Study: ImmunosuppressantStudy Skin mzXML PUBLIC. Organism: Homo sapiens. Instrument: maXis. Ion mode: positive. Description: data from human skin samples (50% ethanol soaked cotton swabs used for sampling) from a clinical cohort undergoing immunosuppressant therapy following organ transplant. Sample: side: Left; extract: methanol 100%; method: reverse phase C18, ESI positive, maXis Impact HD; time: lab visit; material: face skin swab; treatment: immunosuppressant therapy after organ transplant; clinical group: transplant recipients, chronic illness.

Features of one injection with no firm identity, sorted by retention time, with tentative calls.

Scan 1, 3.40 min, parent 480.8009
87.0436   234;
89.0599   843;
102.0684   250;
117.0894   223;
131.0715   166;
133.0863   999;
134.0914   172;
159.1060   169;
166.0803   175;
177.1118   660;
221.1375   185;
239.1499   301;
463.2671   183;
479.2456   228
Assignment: By mass alone: 89.0599 C4H9O2+, 87.0436 C4H7O2+. Often a marker: 89.0599 (polyethylene glycol unit); isomers are possible.

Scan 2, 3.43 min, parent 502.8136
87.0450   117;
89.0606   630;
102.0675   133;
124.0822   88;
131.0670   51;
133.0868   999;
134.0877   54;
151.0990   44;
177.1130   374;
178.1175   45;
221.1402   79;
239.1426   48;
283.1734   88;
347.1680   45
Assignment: By mass alone: 89.0606 C4H9O2+, 87.0450 C4H7O2+. Often a marker: 89.0606 (polyethylene glycol unit); isomers are possible.

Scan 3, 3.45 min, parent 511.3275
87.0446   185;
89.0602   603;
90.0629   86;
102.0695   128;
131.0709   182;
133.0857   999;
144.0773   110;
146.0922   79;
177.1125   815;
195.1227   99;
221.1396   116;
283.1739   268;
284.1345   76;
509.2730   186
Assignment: Best ion formula, uncertain: C28H47O8+. This scan alone may not settle the call.
Annotated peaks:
m/z 87.0446 C4H7O2+
m/z 131.0709 C6H11O3+
m/z 195.1227 C8H19O5+
m/z 283.1739 C12H27O7+

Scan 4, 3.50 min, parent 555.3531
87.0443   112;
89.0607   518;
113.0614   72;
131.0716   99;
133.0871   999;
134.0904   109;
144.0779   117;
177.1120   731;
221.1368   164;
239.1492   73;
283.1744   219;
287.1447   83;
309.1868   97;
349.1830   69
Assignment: Best ion formula, uncertain: C30H51O9+. This scan alone may not settle the call.
Annotated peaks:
m/z 87.0443 C4H7O2+
m/z 89.0607 C4H9O2+
m/z 239.1492 C10H23O6+
m/z 283.1744 C12H27O7+
m/z 287.1447 C21H19O+

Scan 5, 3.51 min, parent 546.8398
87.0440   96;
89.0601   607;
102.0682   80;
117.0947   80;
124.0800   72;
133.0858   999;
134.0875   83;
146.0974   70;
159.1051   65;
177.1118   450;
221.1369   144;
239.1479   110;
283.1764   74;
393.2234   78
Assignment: By mass alone: 146.0974 C10H12N+, 89.0601 C4H9O2+, 87.0440 C4H7O2+. Often a marker: 89.0601 (polyethylene glycol unit); isomers are possible.

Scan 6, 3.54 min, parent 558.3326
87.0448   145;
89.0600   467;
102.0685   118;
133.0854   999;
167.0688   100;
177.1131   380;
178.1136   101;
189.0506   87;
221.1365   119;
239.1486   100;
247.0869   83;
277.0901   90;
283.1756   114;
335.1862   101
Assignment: By mass alone: 89.0600 C4H9O2+, 87.0448 C4H7O2+. Often a marker: 89.0600 (polyethylene glycol unit); isomers are possible.

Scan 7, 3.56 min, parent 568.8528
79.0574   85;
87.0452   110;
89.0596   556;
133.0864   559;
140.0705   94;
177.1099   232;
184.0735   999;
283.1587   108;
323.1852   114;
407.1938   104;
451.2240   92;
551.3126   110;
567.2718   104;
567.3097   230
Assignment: By mass alone: 89.0596 C4H9O2+. Often a marker: 89.0596 (polyethylene glycol unit); isomers are possible.

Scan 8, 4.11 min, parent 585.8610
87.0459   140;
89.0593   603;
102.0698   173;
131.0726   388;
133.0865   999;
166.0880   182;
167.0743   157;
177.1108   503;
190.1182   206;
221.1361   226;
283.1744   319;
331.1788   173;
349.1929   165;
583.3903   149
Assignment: By mass alone: 89.0593 C4H9O2+. Often a marker: 89.0593 (polyethylene glycol unit); isomers are possible.

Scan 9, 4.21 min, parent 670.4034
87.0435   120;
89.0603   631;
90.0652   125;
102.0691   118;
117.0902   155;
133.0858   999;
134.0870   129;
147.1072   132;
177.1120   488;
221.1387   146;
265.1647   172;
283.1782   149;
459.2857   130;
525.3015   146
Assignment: By mass alone: 89.0603 C4H9O2+, 87.0435 C4H7O2+. Often a marker: 89.0603 (polyethylene glycol unit); isomers are possible.

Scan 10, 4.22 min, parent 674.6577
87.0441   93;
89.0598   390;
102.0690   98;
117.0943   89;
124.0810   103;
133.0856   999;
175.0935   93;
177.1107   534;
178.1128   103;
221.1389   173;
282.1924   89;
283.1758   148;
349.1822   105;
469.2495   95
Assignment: By mass alone: 89.0598 C4H9O2+, 87.0441 C4H7O2+. Often a marker: 89.0598 (polyethylene glycol unit); isomers are possible.

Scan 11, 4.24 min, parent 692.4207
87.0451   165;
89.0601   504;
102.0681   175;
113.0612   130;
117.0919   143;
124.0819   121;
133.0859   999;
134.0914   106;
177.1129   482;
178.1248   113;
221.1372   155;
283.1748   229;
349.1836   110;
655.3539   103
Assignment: Best ion formula, uncertain: C34H62NO13+.
Annotated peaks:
m/z 87.0451 C4H7O2+
m/z 89.0601 C4H9O2+
m/z 117.0919 C6H13O2+
m/z 221.1372 C10H21O5+
m/z 283.1748 C12H27O7+

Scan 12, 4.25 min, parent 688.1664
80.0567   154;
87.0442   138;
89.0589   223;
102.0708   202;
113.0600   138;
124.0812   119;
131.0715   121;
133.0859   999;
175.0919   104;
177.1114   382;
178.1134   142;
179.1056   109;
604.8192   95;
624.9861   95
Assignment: By mass alone: 89.0589 C4H9O2+, 87.0442 C4H7O2+. Often a marker: 89.0589 (polyethylene glycol unit); isomers are possible.

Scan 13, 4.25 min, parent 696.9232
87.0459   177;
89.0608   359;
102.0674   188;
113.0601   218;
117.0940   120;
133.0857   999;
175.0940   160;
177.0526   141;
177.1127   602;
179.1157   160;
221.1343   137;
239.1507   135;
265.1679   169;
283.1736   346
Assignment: By mass alone: 113.0601 C6H9O2+, 89.0608 C4H9O2+. Often a marker: 89.0608 (polyethylene glycol unit); isomers are possible.

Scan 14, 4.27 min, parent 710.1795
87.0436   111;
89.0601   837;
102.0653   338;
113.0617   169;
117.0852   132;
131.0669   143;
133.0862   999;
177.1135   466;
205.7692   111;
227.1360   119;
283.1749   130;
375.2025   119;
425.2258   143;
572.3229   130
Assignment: By mass alone: 102.0653 C3H8N3O+, 89.0601 C4H9O2+, 87.0436 C4H7O2+. Often a marker: 89.0601 (polyethylene glycol unit); isomers are possible.

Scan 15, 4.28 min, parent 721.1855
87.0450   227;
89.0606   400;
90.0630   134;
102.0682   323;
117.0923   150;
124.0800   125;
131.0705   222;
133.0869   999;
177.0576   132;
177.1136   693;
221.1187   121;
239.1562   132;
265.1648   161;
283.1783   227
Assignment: By mass alone: 89.0606 C4H9O2+, 87.0450 C4H7O2+. Often a marker: 89.0606 (polyethylene glycol unit); isomers are possible.

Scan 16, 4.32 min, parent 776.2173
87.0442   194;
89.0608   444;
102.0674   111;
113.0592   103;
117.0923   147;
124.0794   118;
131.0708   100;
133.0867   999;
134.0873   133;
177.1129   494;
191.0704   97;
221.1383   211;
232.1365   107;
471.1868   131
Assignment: By mass alone: 131.0708 C6H11O3+, 89.0608 C4H9O2+, 87.0442 C4H7O2+. Often a marker: 89.0608 (polyethylene glycol unit); isomers are possible.

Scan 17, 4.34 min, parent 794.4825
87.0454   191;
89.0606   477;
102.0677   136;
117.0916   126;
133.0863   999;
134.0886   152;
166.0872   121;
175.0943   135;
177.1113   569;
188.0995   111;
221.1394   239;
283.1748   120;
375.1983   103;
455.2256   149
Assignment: By mass alone: 166.0872 C9H12NO2+, 117.0916 C6H13O2+, 89.0606 C4H9O2+. Often a marker: 89.0606 (polyethylene glycol unit); isomers are possible.

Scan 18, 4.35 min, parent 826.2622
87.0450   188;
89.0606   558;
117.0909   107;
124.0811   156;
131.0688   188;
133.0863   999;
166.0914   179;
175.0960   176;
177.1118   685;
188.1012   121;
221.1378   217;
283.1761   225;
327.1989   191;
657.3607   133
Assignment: By mass alone: 89.0606 C4H9O2+, 87.0450 C4H7O2+. Often a marker: 89.0606 (polyethylene glycol unit); isomers are possible.

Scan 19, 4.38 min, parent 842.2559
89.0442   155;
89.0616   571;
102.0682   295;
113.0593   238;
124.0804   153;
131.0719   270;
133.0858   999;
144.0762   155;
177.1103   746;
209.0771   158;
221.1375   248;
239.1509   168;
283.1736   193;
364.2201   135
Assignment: By mass alone: 144.0762 C5H10N3O2+.

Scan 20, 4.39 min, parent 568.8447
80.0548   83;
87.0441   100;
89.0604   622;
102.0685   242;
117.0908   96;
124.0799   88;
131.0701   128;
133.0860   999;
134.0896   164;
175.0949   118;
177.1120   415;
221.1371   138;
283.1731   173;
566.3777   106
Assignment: By mass alone: 89.0604 C4H9O2+, 87.0441 C4H7O2+. Often a marker: 89.0604 (polyethylene glycol unit); isomers are possible.

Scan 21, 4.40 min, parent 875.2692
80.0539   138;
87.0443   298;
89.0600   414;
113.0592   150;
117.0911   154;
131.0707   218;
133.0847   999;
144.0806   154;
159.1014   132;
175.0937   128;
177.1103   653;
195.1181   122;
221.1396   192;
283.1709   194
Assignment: By mass alone: 144.0806 C10H10N+, 131.0707 C6H11O3+, 89.0600 C4H9O2+, 87.0443 C4H7O2+. Often a marker: 89.0600 (polyethylene glycol unit); isomers are possible.

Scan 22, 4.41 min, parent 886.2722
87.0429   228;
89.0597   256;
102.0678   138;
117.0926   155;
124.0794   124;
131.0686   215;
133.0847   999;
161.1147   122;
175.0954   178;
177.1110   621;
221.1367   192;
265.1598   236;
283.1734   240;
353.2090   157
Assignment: By mass alone: 89.0597 C4H9O2+. Often a marker: 89.0597 (polyethylene glycol unit); isomers are possible.

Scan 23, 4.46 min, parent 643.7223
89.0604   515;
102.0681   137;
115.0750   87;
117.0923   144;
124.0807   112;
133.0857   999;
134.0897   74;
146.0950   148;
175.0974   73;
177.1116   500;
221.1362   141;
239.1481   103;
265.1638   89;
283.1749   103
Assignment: By mass alone: 89.0604 C4H9O2+. Often a marker: 89.0604 (polyethylene glycol unit); isomers are possible.

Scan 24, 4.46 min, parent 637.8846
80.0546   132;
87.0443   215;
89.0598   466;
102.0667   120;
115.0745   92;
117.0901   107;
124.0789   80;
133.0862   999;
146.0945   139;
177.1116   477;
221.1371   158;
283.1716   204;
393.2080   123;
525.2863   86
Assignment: By mass alone: 89.0598 C4H9O2+, 87.0443 C4H7O2+. Often a marker: 89.0598 (polyethylene glycol unit); isomers are possible.

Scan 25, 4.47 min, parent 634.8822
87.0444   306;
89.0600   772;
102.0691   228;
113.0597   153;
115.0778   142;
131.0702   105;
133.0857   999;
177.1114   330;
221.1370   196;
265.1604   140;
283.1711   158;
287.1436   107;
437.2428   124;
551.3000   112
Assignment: By mass alone: 89.0600 C4H9O2+, 87.0444 C4H7O2+. Often a marker: 89.0600 (polyethylene glycol unit); isomers are possible.

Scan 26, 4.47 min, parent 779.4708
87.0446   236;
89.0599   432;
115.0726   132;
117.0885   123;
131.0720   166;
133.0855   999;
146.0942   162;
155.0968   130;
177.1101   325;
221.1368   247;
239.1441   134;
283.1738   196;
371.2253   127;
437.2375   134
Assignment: By mass alone: 89.0599 C4H9O2+, 87.0446 C4H7O2+. Often a marker: 89.0599 (polyethylene glycol unit); isomers are possible.

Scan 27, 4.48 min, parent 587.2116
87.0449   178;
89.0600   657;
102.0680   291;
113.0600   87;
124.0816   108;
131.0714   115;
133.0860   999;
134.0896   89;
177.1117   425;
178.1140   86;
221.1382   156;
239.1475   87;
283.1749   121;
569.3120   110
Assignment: By mass alone: 89.0600 C4H9O2+, 87.0449 C4H7O2+. Often a marker: 89.0600 (polyethylene glycol unit); isomers are possible.

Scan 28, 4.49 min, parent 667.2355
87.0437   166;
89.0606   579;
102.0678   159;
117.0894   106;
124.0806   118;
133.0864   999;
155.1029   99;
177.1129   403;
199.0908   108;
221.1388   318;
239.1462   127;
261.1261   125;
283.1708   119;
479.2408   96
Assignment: By mass alone: 89.0606 C4H9O2+, 87.0437 C4H7O2+. Often a marker: 89.0606 (polyethylene glycol unit); isomers are possible.

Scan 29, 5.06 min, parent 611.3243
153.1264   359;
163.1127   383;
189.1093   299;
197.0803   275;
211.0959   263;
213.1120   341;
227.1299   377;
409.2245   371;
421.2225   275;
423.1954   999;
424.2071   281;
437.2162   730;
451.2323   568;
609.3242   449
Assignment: By mass alone: 163.1127 C11H15O+.
